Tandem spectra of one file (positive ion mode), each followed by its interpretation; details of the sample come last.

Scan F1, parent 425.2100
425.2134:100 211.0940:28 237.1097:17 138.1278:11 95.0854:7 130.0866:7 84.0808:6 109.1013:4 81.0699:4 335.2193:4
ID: Small ions: 138.1278 C9H16N+, 130.0866 C6H12NO2+, 109.1013 C8H13+, 95.0854 C7H11+, 84.0808 C5H10N+, 81.0699 C6H9+. Possible markers: 84.0808 (lysine or pipecolate immonium). RT = 4.7 min

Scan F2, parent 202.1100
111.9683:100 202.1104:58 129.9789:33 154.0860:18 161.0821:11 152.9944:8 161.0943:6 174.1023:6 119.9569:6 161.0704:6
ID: Small ions: 174.1023 C10H12N3+, 161.0821 C8H9N4+. RT = 9.0 min

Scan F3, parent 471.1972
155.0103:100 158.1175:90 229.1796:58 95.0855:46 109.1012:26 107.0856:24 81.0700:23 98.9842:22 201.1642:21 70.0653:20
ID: Small ions: 158.1175 C8H16NO2+, 109.1012 C8H13+, 107.0856 C8H11+, 95.0855 C7H11+, 81.0700 C6H9+, 70.0653 C4H8N+. Possible markers: 70.0653 (proline immonium). RT = 4.2 min

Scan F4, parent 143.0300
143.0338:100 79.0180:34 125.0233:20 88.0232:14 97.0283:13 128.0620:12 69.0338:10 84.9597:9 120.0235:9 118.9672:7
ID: Not annotated. RT = 5.9 min

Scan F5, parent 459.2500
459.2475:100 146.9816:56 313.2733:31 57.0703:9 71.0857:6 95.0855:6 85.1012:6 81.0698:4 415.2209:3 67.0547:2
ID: Tentative composition C21H41NaO7P+. RT = 6.3 min.
Ranked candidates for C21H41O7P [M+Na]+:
- 0.12 CCCCCCCCCCCCCCCC(=O)OCC(O)COP1(=O)OCCO1 (in silico)
- 0.88 something else
Annotated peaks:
- 57.0703 C4H9+
- 67.0547 C5H7+
- 71.0857 C5H11+
- 81.0698 C6H9+
- 85.1012 C6H13+
- 95.0855 C7H11+
- 146.9816 C2H5NaO4P+
- 313.2733 C19H37O3+ (loss of C2H4NaO4P)
- 415.2209 C19H37NaO6P+ (loss of C2H4O)
- 459.2475 precursor

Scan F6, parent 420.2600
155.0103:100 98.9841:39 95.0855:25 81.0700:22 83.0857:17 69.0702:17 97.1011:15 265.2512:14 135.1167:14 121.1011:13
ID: Tentative composition C21H40O6P+. What was isolated is the M+1 isotope of that ion. RT = 6.9 min

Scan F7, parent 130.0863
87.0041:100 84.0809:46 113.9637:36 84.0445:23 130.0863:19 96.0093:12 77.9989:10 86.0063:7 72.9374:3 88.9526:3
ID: Tentative composition C6H12NO2+. Some main peaks are unassigned, so the spectrum may be mixed. RT = 7.2 min

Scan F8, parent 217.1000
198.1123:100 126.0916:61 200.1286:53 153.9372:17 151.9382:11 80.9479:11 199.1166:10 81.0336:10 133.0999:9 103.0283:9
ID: Small ions: 126.0916 C7H12NO+, 81.0336 C5H5O+. RT = 7.7 min

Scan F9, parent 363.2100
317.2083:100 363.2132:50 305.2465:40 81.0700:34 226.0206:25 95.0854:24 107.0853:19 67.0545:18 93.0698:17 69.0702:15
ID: Small ions: 107.0853 C8H11+, 95.0854 C7H11+, 93.0698 C7H9+, 81.0700 C6H9+, 69.0702 C5H9+, 67.0545 C5H7+. RT = 6.4 min

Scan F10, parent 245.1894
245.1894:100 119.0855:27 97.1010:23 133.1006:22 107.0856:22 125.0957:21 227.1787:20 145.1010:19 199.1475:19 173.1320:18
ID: Neutral losses: H2O to 227.1787, C2H6O to 199.1475. Small ions: 173.1320 C13H17+, 145.1010 C11H13+, 133.1006 C10H13+, 119.0855 C9H11+, 107.0856 C8H11+, 97.1010 C7H13+. RT = 4.5 min

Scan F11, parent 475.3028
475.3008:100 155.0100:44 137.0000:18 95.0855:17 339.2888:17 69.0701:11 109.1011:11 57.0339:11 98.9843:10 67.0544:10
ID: Small ions: 109.1011 C8H13+, 95.0855 C7H11+, 69.0701 C5H9+, 67.0544 C5H7+, 57.0339 C3H5O+. Tentative formulas, best first: C26H44NaO6+ (84% of fragment height). RT = 6.6 min

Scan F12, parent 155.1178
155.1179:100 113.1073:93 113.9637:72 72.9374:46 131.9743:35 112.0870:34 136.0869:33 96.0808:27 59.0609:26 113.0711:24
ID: Tentative composition C8H15N2O+. RT = 11.8 min.
Annotated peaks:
- 59.0609 C2H7N2+ (loss of C6H8O)
- 96.0808 C6H10N+ (loss of C2H5NO)
- 113.0711 C5H9N2O+ (loss of C3H6)
- 113.1073 C6H13N2+ (loss of C2H2O)
- 155.1179 precursor

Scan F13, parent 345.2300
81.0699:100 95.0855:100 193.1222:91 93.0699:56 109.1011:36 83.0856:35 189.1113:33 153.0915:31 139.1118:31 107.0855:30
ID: Small ions: 153.0915 C9H13O2+, 139.1118 C9H15O+, 109.1011 C8H13+, 107.0855 C8H11+, 95.0855 C7H11+, 93.0699 C7H9+, 83.0856 C6H11+, 81.0699 C6H9+. RT = 5.6 min

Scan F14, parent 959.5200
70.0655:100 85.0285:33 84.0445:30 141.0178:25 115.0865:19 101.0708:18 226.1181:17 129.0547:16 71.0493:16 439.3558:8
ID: Small ions: 129.0547 C6H9O3+, 115.0865 C5H11N2O+, 101.0708 C4H9N2O+, 85.0285 C4H5O2+, 84.0445 C4H6NO+, 71.0493 C4H7O+, 70.0655 C4H8N+. Possible markers: 84.0445 (glutamate or glutamine fragment), 70.0655 (proline immonium). RT = 4.0 min

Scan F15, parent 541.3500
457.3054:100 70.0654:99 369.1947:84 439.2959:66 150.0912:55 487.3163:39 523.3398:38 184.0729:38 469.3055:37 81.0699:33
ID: Neutral losses: H2O to 523.3398. Small ions: 150.0912 C9H12NO+, 81.0699 C6H9+, 70.0654 C4H8N+. Possible markers: 70.0654 (proline immonium). RT = 4.5 min

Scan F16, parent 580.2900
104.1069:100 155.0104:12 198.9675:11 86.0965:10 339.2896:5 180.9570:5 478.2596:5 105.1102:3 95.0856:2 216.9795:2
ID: Small ions: 104.1069 C5H14NO+, 86.0965 C5H12N+. Possible markers: 104.1069 (choline). Tentative formulas, best first: C28H47NNaO8S+ (94% of fragment height). RT = 6.3 min

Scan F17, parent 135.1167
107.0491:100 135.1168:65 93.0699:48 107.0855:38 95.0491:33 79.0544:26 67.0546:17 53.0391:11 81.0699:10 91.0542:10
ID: Composition C10H15+; not identified further. RT = 7.4 min.
Annotated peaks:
- 53.0391 C4H5+ (loss of C6H10)
- 67.0546 C5H7+ (loss of C5H8)
- 79.0544 C6H7+ (loss of C4H8)
- 81.0699 C6H9+ (loss of C4H6)
- 91.0542 C7H7+ (loss of C3H8)
- 93.0699 C7H9+ (loss of C3H6)
- 107.0855 C8H11+ (loss of C2H4)
- 135.1168 precursor

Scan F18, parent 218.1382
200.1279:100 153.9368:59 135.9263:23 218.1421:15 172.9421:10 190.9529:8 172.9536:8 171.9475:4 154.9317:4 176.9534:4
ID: Tentative composition C10H20NO4+. RT = 11.9 min.
Annotated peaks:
- 200.1279 C10H18NO3+ (loss of H2O)

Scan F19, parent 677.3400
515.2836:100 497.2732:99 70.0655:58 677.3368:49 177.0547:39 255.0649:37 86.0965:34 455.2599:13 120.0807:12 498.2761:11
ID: Small ions: 120.0807 C8H10N+, 86.0965 C5H12N+, 70.0655 C4H8N+. Possible markers: 86.0965 (leucine or isoleucine immonium), 70.0655 (proline immonium). Tentative formulas, best first: C36H50N2NaO9+ (90% of fragment height). RT = 4.0 min

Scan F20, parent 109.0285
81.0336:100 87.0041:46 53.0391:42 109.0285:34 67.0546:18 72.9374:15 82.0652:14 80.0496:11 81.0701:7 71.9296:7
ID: [M+H-H2O]+ of C6H6O3; best candidate, uncertain: 5-Hydroxymethyl-2-furancarboxaldehyde, O=Cc1ccc(CO)o1. A better scan would help confirm this. RT = 12.3 min.
Ranked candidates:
- 0.51 5-Hydroxymethyl-2-furancarboxaldehyde, O=Cc1ccc(CO)o1 as [M+H-H2O]+
- 0.03 1,4-benzoquinone, O=C1C=CC(=O)C=C1 as [M+H]+
- 0.46 something else
Annotated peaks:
- 53.0391 C4H5+ (loss of C2O2)
- 81.0336 C5H5O+ (loss of CO)
- 109.0285 precursor

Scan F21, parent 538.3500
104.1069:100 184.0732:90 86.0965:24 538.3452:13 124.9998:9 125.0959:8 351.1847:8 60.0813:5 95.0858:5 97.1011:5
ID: Likely the lipid LPC 18:1;O (C26H52NO8P, [M+H]+). RT = 5.6 min.
Annotated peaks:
- 60.0813 C3H10N+
- 86.0965 C5H12N+
- 95.0858 C7H11+
- 97.1011 C7H13+
- 104.1069 C5H14NO+
- 124.9998 C2H6O4P+
- 125.0959 C8H13O+
- 184.0732 C5H15NO4P+
- 538.3452 precursor

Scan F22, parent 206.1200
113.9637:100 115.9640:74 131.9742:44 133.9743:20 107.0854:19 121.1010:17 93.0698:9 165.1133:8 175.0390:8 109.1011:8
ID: No confident match or formula. RT = 7.4 min

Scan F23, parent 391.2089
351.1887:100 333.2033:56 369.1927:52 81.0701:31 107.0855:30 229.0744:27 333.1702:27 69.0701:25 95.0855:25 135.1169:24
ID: Tentative composition C20H32NaO6+. RT = 5.4 min

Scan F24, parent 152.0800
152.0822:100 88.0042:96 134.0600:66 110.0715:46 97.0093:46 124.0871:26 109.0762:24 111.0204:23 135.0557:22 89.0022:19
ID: Small ions: 110.0715 C5H8N3+, 109.0762 C6H9N2+. Possible markers: 110.0715 (histidine immonium). RT = 9.6 min

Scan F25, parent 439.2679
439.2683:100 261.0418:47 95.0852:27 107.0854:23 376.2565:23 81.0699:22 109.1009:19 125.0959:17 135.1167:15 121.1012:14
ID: Small ions: 135.1167 C10H15+, 125.0959 C8H13O+, 121.1012 C9H13+, 109.1009 C8H13+, 107.0854 C8H11+, 95.0852 C7H11+, 81.0699 C6H9+. RT = 5.5 min

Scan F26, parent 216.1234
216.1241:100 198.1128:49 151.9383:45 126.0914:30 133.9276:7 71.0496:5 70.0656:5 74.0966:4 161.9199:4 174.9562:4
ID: Likely formula C10H17NO4 ([M+H]+, ion C10H18NO4+). RT = 7.6 min.
Annotated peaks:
- 70.0656 C4H8N+ (loss of C6H10O4)
- 71.0496 C4H7O+ (loss of C6H11NO3)
- 74.0966 C4H12N+ (loss of C6H6O4)
- 126.0914 C7H12NO+ (loss of C3H6O3)
- 198.1128 C10H16NO3+ (loss of H2O)
- 216.1241 precursor

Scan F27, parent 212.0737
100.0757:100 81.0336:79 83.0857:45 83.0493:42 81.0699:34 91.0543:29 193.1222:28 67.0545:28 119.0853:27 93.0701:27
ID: Likely formula C10H13NO2S ([M+H]+, ion C10H14NO2S+). RT = 4.1 min.
Annotated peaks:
- 67.0545 C5H7+ (loss of C5H7NO2S)
- 81.0336 C5H5O+ (loss of C5H9NOS)
- 81.0699 C6H9+ (loss of C4H5NO2S)
- 83.0493 C5H7O+ (loss of C5H7NOS)
- 83.0857 C6H11+ (loss of C4H3NO2S)
- 91.0543 C7H7+ (loss of C3H7NO2S)
- 93.0701 C7H9+ (loss of C3H5NO2S)
- 100.0757 C5H10NO+ (loss of C5H4OS)
- 119.0853 C9H11+ (loss of CH3NO2S)

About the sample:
Source given for the study: C57BL/6N
Mass spectrometer: Q Exactive
Run details: method: C18 reverse phase, positive mode, Q Exactive; latitude and longitude as deposited: 42.06 N, 87.67 W; material: control food; time: necropsy; extract: methanol-water (1:1)
Title: ONR Primary - Stool
Accession: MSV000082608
